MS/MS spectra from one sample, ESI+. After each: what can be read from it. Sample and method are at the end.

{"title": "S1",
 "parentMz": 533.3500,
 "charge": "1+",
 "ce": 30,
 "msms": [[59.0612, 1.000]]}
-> Tentative composition C30H50N2O4P+. This ion alone may not settle the call. (p = 0.80). Elutes at 106 s.
Fragment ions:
- 59.0612 C2H7N2+

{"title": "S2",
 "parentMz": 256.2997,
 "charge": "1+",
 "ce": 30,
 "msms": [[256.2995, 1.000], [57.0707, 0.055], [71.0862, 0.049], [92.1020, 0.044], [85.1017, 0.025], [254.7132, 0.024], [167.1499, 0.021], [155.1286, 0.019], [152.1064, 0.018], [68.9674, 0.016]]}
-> Ion formula C17H38N+; adduct and structure open. Elutes at 107 s.

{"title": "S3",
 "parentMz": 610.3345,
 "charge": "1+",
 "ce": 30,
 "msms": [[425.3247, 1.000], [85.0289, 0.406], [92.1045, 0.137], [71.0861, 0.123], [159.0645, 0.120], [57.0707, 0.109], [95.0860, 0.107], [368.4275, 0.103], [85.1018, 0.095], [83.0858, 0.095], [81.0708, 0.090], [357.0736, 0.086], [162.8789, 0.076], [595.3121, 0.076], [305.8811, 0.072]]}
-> Fragments with one fitting formula: 95.0860 C7H11+, 85.1018 C6H13+, 85.0289 C4H5O2+, 83.0858 C6H11+, 71.0861 C5H11+. No confident formula. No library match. Elutes at 106 s.

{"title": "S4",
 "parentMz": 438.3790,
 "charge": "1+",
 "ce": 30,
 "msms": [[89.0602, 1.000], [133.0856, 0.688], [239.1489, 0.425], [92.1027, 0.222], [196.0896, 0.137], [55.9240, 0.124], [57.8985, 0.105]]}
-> Ion C23H52NO6+, likely [M+NH4]+ of C23H48O6; structure open. (p = 0.86). Elutes at 109 s.
Fragment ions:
- 239.1489 C10H23O6+ (C13H29N lost)
Structure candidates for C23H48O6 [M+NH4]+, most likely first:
- 2-[2-[2-[2-(2-tridecoxyethoxy)ethoxy]ethoxy]ethoxy]ethanol, CCCCCCCCCCCCCOCCOCCOCCOCCOCCO 0.13
- CCCCCCCCCCCC(C)OCCOCCOCCOCCOCCO (in silico) 0.08
- CCCCCCCC(CCCCC)OCCOCCOCCOCCOCCO 0.03
- other 0.76

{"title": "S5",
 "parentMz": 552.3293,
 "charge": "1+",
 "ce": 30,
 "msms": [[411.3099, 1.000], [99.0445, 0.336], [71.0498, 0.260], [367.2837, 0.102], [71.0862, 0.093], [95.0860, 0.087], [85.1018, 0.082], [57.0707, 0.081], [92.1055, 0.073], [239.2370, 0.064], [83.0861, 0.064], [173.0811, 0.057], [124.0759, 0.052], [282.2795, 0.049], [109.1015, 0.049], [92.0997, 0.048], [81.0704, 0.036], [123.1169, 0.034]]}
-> Ion formula C26H51NO9P+; adduct and structure open. Elutes at 105 s.

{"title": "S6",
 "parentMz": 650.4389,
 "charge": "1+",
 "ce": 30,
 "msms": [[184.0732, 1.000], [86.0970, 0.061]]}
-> Tentatively the lipid PC 25:1;O (C33H65NO9P, [M]+). (p = 0.70). Elutes at 111 s.
Fragment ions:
- 86.0970 C5H12N+
- 184.0732 C5H15NO4P+

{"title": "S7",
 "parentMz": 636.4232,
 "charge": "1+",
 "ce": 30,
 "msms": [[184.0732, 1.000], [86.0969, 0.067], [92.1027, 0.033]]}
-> Ion C32H63NO9P+, likely [M+H]+ of C32H62NO9P; structure open. (p = 0.85). Elutes at 108 s.
Fragment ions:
- 86.0969 C5H12N+
- 184.0732 C5H15NO4P+

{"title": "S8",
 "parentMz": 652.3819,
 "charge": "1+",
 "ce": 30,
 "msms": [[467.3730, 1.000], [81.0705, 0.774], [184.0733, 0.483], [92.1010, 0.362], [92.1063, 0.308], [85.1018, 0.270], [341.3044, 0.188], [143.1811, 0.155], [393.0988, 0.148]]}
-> Tentatively the lipid PS 25:1;O (C31H58NO11P, [M+H]+). (p = 0.58). Elutes at 108 s.
Fragment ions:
- 81.0705 C6H9+
- 85.1018 C6H13+
- 184.0733 C5H15NO4P+
- 467.3730 C28H51O5+ (C3H8NO6P lost)

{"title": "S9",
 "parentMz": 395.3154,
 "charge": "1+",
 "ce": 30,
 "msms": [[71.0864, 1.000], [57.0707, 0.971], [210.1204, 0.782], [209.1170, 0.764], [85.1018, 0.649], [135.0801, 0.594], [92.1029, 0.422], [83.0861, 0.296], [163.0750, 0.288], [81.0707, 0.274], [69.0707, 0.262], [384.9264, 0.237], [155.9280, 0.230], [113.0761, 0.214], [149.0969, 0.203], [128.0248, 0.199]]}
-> Tentative composition C24H43O4+. (p = 0.72). Elutes at 107 s.
Fragment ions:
- 57.0707 C4H9+
- 69.0707 C5H9+
- 71.0864 C5H11+
- 81.0707 C6H9+
- 83.0861 C6H11+
- 85.1018 C6H13+
- 135.0801 C9H11O+
- 149.0969 C10H13O+
- 163.0750 C10H11O2+
- 209.1170 C12H17O3+ (C12H26O lost)

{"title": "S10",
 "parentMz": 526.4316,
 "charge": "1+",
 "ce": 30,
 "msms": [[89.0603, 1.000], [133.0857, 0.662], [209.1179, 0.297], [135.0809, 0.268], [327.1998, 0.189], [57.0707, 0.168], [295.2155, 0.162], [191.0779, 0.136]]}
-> Ion C27H60NO8+, likely [M+NH4]+ of C27H56O8; structure open. Class: Organooxygen compounds. A better scan would help confirm this. (p = 0.86). Elutes at 110 s.
Fragment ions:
- 57.0707 C4H9+
- 135.0809 C9H11O+
- 209.1179 C12H17O3+
Structure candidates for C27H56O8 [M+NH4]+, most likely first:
- CCCCCCCCCCCCCOCCOCCOCCOCCOCCOCCOCCO 0.29
- CC(C)CCCCCCCCCCOCCOCCOCCOCCOCCOCCOCCO 0.07
- other 0.64

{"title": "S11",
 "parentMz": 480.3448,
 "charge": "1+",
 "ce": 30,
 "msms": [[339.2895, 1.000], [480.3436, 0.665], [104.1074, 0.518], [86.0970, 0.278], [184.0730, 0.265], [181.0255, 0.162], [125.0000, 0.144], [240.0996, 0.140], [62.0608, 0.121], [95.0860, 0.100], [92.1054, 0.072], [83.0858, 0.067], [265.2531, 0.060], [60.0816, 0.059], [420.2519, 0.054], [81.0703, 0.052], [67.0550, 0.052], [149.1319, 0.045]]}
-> Probably LPC O-16:1, C24H50NO6P, as [M+H]+. (p = 0.82). Elutes at 108 s.
Fragment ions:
- 60.0816 C3H10N+
- 62.0608 C2H8NO+
- 67.0550 C5H7+
- 81.0703 C6H9+
- 83.0858 C6H11+
- 86.0970 C5H12N+
- 95.0860 C7H11+
- 104.1074 C5H14NO+
- 125.0000 C2H6O4P+
- 184.0730 C5H15NO4P+
- 240.0996 C8H19NO5P+
- 265.2531 C18H33O+
- 339.2895 C21H39O3+ (C3H12NO3P lost)
- 480.3436 C24H51NO6P+ (precursor)

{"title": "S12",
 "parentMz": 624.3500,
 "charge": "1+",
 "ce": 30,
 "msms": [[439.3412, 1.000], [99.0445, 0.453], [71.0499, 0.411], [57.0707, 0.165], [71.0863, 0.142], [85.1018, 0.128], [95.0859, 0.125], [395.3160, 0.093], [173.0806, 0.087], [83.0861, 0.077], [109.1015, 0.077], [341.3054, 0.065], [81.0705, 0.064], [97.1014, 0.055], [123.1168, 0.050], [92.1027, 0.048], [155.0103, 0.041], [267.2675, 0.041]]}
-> Ion formula C29H55NO11P+; adduct and structure open. Class: Glycerophospholipids. (p = 0.98). Elutes at 105 s.
Fragment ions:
- 57.0707 C4H9+
- 71.0499 C4H7O+
- 71.0863 C5H11+
- 81.0705 C6H9+
- 83.0861 C6H11+
- 85.1018 C6H13+
- 95.0859 C7H11+
- 97.1014 C7H13+
- 99.0445 C5H7O2+
- 109.1015 C8H13+
- 123.1168 C9H15+
- 155.0103 C3H8O5P+
- 173.0806 C8H13O4+
- 341.3054 C21H41O3+
- 395.3160 C24H43O4+

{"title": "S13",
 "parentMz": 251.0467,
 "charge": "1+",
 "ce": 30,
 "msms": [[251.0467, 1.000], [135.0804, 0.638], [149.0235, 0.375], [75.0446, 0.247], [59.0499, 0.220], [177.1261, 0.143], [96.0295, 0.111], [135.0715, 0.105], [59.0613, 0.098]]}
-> Tentative formulas, best first: C12H12O4P+, score 0.88. The first would be C12H11O4P as [M+H]+. Under C12H12O4P+: assigned ions: 135.0804 C9H11O+, 59.0499 C3H7O+. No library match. The spectrum may be mixed. Elutes at 109 s.

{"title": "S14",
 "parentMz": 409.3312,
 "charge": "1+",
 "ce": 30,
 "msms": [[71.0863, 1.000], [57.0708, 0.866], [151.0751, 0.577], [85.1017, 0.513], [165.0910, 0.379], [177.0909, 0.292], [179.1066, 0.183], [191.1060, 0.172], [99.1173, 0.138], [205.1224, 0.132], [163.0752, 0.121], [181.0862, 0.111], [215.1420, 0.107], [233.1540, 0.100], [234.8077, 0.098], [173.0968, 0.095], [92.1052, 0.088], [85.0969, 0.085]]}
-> Ion C25H45O4+, likely [M+H]+ of C25H44O4; structure open. (p = 0.73). Elutes at 109 s.
Fragment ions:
- 57.0708 C4H9+
- 71.0863 C5H11+
- 85.1017 C6H13+
- 99.1173 C7H15+
- 151.0751 C9H11O2+
- 163.0752 C10H11O2+
- 165.0910 C10H13O2+
- 173.0968 C12H13O+
- 177.0909 C11H13O2+
- 179.1066 C11H15O2+
- 181.0862 C10H13O3+
- 205.1224 C13H17O2+

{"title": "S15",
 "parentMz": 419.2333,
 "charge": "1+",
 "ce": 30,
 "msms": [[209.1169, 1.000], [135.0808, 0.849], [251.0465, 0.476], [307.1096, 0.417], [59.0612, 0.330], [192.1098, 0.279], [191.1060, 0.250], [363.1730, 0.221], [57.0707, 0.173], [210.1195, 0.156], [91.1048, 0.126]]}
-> Ion formula C24H36O4P+; adduct and structure open. May be an in-source fragment. Elutes at 107 s.

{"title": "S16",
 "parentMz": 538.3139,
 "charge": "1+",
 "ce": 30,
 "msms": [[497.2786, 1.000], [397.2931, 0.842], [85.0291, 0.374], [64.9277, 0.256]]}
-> Tentative composition C25H49NO9P+. A better scan would help confirm this. Elutes at 106 s.

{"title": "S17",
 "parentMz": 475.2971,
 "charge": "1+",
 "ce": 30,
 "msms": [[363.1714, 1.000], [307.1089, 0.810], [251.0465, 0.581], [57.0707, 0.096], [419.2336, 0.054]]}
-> Ion formula C28H44O4P+; adduct and structure open. Elutes at 106 s.

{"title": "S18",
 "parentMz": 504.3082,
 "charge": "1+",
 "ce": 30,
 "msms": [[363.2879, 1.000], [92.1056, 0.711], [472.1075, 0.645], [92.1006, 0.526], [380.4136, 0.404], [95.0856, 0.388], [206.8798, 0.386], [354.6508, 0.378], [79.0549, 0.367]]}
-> Tentative composition C25H47NO7P+. Much of the strong signal is not assigned to this ion. Elutes at 106 s.

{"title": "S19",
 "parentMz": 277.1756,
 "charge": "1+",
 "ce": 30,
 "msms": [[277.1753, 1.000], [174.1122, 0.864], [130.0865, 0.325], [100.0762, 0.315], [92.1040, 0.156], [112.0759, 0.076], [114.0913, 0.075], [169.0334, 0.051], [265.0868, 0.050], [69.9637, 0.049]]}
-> Tentative composition C12H25N2O5+. (p = 0.81). Elutes at 111 s.
Fragment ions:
- 100.0762 C5H10NO+ (C7H15NO4 lost)
- 112.0759 C6H10NO+ (C6H15NO4 lost)
- 114.0913 C6H12NO+ (C6H13NO4 lost)
- 130.0865 C6H12NO2+ (C6H13NO3 lost)
- 174.1122 C8H16NO3+ (C4H9NO2 lost)
- 277.1753 C12H25N2O5+ (precursor)

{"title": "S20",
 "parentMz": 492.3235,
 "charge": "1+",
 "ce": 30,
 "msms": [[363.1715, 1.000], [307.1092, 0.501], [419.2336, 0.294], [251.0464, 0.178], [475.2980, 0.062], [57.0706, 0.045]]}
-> Ion formula C28H47NO4P+; adduct and structure open. Elutes at 107 s.

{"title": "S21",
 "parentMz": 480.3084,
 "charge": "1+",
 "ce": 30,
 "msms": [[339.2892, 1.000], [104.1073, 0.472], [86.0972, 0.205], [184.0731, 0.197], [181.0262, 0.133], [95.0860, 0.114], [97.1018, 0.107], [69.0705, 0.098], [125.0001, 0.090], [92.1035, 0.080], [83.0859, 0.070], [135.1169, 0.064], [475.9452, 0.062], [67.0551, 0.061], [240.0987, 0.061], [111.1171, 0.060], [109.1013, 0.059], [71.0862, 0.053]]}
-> Ion formula C23H47NO7P+; adduct and structure open. (p = 1.00). Elutes at 107 s.
Fragment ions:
- 67.0551 C5H7+
- 69.0705 C5H9+
- 71.0862 C5H11+
- 83.0859 C6H11+
- 86.0972 C5H12N+
- 95.0860 C7H11+
- 97.1018 C7H13+
- 104.1073 C5H14NO+
- 109.1013 C8H13+
- 111.1171 C8H15+
- 125.0001 C2H6O4P+
- 135.1169 C10H15+
- 181.0262 C5H10O5P+
- 184.0731 C5H15NO4P+

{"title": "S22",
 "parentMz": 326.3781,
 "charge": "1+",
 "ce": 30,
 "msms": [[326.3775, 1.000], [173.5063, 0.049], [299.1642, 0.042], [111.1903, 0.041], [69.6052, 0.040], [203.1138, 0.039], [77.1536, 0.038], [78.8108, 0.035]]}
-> Ion formula C22H48N+; adduct and structure open. A better scan would help confirm this. Elutes at 110 s.

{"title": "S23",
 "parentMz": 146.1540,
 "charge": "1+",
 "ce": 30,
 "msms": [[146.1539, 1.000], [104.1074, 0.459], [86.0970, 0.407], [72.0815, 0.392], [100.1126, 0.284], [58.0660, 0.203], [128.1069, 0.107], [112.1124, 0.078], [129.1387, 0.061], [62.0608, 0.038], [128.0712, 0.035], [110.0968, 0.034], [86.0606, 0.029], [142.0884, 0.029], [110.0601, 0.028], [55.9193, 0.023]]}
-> Ion C8H20NO+, likely [M+H]+ of C8H19NO; structure open. (p = 0.87). Elutes at 110 s.
Fragment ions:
- 58.0660 C3H8N+ (C5H12O lost)
- 62.0608 C2H8NO+ (C6H12 lost)
- 72.0815 C4H10N+ (C4H10O lost)
- 86.0970 C5H12N+ (C3H8O lost)
- 100.1126 C6H14N+ (C2H6O lost)
- 104.1074 C5H14NO+ (C3H6 lost)
- 112.1124 C7H14N+ (CH6O lost)
- 146.1539 C8H20NO+ (precursor)
Structure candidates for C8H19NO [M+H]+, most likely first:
- N-ethyl-N-propylpropan-1-amine oxide, CCC[N+]([O-])(CC)CCC 0.31
- CCCC[N+](C)([O-])CCC (in silico) 0.06
- other 0.63

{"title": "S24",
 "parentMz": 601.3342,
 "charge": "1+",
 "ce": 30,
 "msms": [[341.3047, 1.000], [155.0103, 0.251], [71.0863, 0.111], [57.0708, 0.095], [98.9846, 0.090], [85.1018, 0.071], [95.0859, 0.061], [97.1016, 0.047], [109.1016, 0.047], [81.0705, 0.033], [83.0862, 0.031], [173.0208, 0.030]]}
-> Ion formula C27H54O12P+; adduct and structure open. Elutes at 105 s.

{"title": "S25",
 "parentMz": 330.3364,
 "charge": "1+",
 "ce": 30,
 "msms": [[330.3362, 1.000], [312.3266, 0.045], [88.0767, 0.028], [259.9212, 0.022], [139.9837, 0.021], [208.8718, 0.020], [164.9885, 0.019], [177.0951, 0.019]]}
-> Ion formula C20H44NO2+; adduct and structure open. Elutes at 107 s.

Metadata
Source: Homo sapiens
Mass spectrometer: Thermo Q Exactive Orbitrap
Extract: MeOH:MeCN:H2O (5:3:2)
Method: lipidomics, positive mode
Material: cultured CD34+-derived reticulocytes
Title: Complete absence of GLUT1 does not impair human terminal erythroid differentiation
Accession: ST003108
